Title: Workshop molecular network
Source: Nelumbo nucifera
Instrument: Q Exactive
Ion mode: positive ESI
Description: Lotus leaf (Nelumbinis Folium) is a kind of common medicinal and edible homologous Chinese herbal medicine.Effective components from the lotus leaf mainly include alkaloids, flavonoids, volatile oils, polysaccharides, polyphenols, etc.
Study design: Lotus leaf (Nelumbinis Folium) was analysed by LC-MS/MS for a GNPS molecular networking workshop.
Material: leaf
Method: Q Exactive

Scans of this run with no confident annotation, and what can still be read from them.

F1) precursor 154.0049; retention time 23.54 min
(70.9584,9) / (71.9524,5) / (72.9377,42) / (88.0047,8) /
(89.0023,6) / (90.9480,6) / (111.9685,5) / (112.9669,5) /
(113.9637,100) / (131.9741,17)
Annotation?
Likely inorganic or metal-containing ion. Confidence 0.80.

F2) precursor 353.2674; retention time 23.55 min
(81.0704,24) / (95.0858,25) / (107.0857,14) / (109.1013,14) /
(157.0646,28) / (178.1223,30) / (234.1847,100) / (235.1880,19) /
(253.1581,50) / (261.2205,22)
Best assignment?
Composition C21H37O4+; not identified further.

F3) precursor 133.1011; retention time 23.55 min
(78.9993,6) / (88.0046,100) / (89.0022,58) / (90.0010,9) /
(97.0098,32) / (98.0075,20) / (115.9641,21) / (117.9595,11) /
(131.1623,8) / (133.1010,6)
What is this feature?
Tentative composition C10H13+. This spectrum alone may not be enough to confirm it. Much of the strong signal is not assigned to this ion.

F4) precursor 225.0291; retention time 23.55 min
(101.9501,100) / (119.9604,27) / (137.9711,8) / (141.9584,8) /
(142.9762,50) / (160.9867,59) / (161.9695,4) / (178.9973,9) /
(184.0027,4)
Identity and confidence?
Likely inorganic or metal-containing ion. Confidence 0.80.

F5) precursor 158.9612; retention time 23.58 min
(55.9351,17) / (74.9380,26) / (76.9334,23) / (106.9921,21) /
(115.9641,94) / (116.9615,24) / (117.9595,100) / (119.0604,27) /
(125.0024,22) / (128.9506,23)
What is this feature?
Likely inorganic or metal-containing ion. Confidence 0.80.

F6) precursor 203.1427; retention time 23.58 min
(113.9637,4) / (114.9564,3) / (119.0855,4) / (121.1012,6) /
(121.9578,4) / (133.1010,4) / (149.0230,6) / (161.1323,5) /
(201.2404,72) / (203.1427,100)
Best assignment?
Tentative composition C14H19O+.

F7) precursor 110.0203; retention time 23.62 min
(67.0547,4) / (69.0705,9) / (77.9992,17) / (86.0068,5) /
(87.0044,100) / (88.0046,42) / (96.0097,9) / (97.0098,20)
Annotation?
Likely magnesium adduct ion: MgC2H4N3O+. Confidence 0.91.

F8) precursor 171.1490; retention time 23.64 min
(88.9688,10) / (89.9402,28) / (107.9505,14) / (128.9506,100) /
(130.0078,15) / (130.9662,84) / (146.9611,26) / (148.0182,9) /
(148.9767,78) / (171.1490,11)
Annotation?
Tentative composition C9H19N2O+. This spectrum alone may not be enough to confirm it. Much of the strong signal is not assigned to this ion.

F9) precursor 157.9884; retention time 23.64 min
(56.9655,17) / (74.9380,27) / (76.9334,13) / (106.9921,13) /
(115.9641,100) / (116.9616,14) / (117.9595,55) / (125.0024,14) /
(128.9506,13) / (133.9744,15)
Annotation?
Likely inorganic or metal-containing ion. Confidence 0.80.

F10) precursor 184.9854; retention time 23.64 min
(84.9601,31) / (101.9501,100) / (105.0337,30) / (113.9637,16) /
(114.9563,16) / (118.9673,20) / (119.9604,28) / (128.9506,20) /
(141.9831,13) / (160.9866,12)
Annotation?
Likely inorganic or metal-containing ion. Confidence 0.80.

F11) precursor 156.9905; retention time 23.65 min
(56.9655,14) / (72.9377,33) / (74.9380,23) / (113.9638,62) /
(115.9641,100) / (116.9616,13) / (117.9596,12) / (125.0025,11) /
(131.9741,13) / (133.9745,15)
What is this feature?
Likely inorganic or metal-containing ion. Confidence 0.80.

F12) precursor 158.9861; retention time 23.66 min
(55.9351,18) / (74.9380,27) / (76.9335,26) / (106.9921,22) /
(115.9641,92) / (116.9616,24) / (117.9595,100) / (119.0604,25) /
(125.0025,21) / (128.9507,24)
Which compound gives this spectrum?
Likely inorganic or metal-containing ion. Confidence 0.80.

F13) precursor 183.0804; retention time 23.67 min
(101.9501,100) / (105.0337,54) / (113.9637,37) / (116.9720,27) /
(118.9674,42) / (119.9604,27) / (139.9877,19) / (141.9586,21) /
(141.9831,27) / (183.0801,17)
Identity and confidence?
Tentative composition C13H11O+. This spectrum alone may not be enough to confirm it. Much of the strong signal is not assigned to this ion.

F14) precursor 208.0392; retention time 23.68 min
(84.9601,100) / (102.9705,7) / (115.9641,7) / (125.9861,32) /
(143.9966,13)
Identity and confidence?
Likely calcium adduct ion: CaC7H10N3O2+. Confidence 0.80.

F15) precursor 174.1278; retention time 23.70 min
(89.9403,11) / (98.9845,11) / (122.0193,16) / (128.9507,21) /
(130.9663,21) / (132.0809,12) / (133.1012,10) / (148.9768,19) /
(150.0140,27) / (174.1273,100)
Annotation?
Tentative composition C12H16N+. This spectrum alone may not be enough to confirm it.

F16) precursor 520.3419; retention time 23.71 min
(86.0968,10) C5H12N+ / (104.1072,59) C5H14NO+ / (184.0731,100) C5H15NO4P+ / (185.0766,7)
Which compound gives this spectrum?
Ion C26H51NO7P+, likely [M+H]+ of C26H50NO7P; structure open. Likely class: Glycerophospholipids. Confidence 0.95.

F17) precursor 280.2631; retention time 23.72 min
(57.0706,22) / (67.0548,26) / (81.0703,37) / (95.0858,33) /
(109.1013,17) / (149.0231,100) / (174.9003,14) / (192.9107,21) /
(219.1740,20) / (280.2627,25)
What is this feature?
Composition C18H34NO+; not identified further.

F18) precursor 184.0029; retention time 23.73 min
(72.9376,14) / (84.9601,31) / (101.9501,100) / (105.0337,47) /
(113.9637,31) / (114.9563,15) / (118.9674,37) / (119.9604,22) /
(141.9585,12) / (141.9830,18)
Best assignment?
Likely inorganic or metal-containing ion. Confidence 0.80.

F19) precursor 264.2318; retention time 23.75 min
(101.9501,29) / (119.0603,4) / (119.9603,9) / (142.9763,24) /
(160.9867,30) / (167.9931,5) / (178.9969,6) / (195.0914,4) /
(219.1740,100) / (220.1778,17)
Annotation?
Composition C17H30NO+; not identified further. Much of the strong signal is not assigned to this ion.

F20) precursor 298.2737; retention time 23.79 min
(67.0548,20) C5H7+ / (81.0703,33) C6H9+ / (84.9600,21) / (88.0220,24) /
(95.0858,34) C7H11+ / (99.0809,21) C6H11O+ / (214.9176,27) / (232.9276,47) /
(256.2625,33) / (280.2632,100) C18H34NO+ loss of H2O
Annotation?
Ion C18H36NO2+, likely [M+H]+ of C18H35NO2; structure open. Confidence 0.76.

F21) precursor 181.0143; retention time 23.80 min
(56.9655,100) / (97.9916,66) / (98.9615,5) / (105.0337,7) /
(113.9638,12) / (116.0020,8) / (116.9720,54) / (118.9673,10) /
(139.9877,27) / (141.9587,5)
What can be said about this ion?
Likely inorganic or metal-containing ion. Confidence 0.80.

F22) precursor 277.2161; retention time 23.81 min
(57.0706,21) C4H9+ / (67.0548,22) C5H7+ / (81.0703,30) C6H9+ / (93.0702,26) C7H9+ /
(95.0858,26) C7H11+ / (121.1012,24) C9H13+ / (135.1168,24) C10H15+ / (149.0231,100) /
(219.1738,27) C15H23O+ loss of C3H6O / (235.1684,23)
What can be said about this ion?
Composition C18H29O2+; not identified further. Confidence 0.99.

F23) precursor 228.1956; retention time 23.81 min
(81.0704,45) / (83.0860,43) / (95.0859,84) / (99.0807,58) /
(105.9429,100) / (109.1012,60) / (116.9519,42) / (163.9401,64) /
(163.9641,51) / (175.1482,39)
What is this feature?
Composition C13H26NO2+; not identified further.

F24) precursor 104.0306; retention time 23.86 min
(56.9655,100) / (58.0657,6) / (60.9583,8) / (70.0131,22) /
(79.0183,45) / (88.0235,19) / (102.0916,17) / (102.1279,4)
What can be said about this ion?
No formula scored well. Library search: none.

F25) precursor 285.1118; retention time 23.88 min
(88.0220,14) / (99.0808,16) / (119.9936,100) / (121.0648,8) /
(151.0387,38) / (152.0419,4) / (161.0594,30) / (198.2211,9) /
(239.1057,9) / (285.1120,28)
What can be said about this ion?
Ion C17H17O4+, likely [M+H]+ of C17H16O4; structure open.

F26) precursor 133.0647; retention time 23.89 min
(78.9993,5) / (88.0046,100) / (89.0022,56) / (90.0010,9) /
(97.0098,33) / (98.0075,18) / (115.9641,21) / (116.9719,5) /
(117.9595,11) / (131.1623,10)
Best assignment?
Tentative composition C9H9O+. This spectrum alone may not be enough to confirm it. Much of the strong signal is not assigned to this ion.

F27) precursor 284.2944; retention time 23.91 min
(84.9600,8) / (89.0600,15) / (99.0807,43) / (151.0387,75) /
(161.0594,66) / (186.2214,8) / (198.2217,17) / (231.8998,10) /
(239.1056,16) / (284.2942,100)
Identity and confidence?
Ion C18H38NO+, likely [M+H]+ of C18H37NO; structure open. Much of the strong signal is not assigned to this ion.

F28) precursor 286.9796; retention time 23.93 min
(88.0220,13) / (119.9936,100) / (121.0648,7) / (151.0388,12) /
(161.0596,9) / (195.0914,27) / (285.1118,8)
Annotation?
No formula scored well. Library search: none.

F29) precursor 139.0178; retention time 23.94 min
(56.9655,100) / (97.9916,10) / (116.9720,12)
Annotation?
Likely calcium adduct ion: CaC4H7N2O+. Confidence 0.92.

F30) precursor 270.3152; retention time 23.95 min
(57.0707,3) C4H9+ / (81.0701,2) / (85.1018,3) C6H13+ / (88.0219,3) /
(95.0858,2) / (184.2061,2) C12H26N+ loss of C6H14 / (186.2214,16) C12H28N+ loss of C6H12 / (187.2249,2) /
(195.1021,3) / (270.3149,100) C18H40N+ precursor
Identity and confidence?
Tentative composition C18H40N+. Likely class: Organonitrogen compounds. Possibly formed in the source. Confidence 0.87.
